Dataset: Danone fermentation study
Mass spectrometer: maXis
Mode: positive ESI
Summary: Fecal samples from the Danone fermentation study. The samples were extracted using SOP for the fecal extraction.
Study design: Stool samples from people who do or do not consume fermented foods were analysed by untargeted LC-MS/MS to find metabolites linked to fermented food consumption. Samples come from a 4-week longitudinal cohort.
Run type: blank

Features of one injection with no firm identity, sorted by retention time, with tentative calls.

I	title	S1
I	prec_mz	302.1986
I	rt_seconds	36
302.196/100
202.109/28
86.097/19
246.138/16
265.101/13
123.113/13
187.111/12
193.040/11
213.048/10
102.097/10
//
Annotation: By mass alone: 86.097 C5H12N+. Often a marker: 86.097 (leucine or isoleucine immonium); isomers are possible. No formula scored well. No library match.

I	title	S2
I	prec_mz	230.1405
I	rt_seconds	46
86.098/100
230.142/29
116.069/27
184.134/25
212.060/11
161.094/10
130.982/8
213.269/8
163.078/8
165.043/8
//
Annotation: Ion formula probably C11H20NO4+. The call may need more than this one scan.
Peak assignments: 86.098 = C5H12N+ | 184.134 = C10H18NO2+ loss of CH2O2 | 230.142 = precursor

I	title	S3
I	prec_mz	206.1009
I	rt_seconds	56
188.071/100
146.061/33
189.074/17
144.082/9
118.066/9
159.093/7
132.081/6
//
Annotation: By mass alone: 144.082 C10H10N+, 132.081 C9H10N+, 118.066 C8H8N+. No formula scored well. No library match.

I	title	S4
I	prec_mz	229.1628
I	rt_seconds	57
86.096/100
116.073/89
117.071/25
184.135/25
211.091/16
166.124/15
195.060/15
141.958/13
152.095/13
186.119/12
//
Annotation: No formula scored well. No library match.

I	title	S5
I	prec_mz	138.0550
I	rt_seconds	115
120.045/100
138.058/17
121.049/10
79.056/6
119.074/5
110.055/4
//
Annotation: Precursor loses H2O to 120.045. Formula candidates: C7H8NO2+ (score 0.92, explains 42%). If right, neutral C7H7NO2, [M+H]+. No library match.

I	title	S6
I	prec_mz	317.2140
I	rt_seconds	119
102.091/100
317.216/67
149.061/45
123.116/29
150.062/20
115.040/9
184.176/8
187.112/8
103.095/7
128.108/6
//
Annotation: By mass alone: 115.040 C5H7O3+. No formula scored well. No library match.

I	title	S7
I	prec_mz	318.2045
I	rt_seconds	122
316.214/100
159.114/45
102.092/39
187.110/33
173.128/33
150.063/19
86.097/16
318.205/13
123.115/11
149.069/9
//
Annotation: By mass alone: 102.092 C5H12NO+, 86.097 C5H12N+. Often a marker: 86.097 (leucine or isoleucine immonium); isomers are possible. No formula scored well. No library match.

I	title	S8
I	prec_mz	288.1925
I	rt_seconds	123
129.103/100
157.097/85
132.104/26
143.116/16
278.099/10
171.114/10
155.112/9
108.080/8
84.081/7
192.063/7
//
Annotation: Ion formula probably C13H26N3O4+. Likely class: Carboxylic acids and derivatives.
Peak assignments: 84.081 = C5H10N+ | 129.103 = C6H13N2O+ | 132.104 = C6H14NO2+ | 157.097 = C7H13N2O2+ | 171.114 = C8H15N2O2+
Candidates for C13H25N3O4 [M+H]+, with the chance of each: 0.14 Gly-Val-Leu, CC(C)CC(NC(=O)C(NC(=O)CN)C(C)C)C(=O)O | 0.05 Gly-Val-Ile, CCC(C)C(NC(=O)C(NC(=O)CN)C(C)C)C(=O)O | 0.81 none of these

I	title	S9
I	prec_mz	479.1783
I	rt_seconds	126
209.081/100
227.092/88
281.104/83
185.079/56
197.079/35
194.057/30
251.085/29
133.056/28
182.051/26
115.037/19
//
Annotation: [M+H]+ of C20H30O13; a weak lead is Kelampayoside A, COc1cc(OC2OC(COC3OCC(O)(CO)C3O)C(O)C(O)C2O)cc(OC)c1OC or something close to it.

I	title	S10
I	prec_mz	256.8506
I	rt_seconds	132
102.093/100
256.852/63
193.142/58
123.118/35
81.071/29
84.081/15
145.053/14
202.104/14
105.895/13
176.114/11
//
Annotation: No formula scored well. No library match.

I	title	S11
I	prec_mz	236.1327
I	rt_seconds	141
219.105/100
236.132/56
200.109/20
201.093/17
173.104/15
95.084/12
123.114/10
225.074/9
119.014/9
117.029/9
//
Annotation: Formula candidates: C10H22NO3S+ (score 0.36, explains 45%). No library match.

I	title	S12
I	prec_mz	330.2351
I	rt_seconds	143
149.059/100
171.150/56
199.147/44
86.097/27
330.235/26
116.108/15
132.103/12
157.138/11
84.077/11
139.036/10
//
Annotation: By mass alone: 116.108 C6H14NO+, 86.097 C5H12N+. Often a marker: 86.097 (leucine or isoleucine immonium); isomers are possible. No formula scored well. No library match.

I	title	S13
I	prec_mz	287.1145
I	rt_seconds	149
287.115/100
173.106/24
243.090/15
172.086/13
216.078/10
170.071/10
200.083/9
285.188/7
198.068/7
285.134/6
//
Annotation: Ion formula probably C14H15N4O3+.

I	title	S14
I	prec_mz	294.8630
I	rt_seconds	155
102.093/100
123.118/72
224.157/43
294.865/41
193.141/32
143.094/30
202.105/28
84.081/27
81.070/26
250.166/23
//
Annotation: By mass alone: 84.081 C5H10N+, 81.070 C6H9+. Often a marker: 84.081 (lysine or pipecolate immonium); isomers are possible. No formula scored well. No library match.

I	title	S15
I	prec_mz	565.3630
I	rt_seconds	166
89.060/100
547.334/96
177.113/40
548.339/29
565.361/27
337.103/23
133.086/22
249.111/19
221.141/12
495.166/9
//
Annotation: By mass alone: 89.060 C4H9O2+. Often a marker: 89.060 (polyethylene glycol unit); isomers are possible. Formula candidates: C26H53N4O7S+ (score 0.08, explains 68%). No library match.
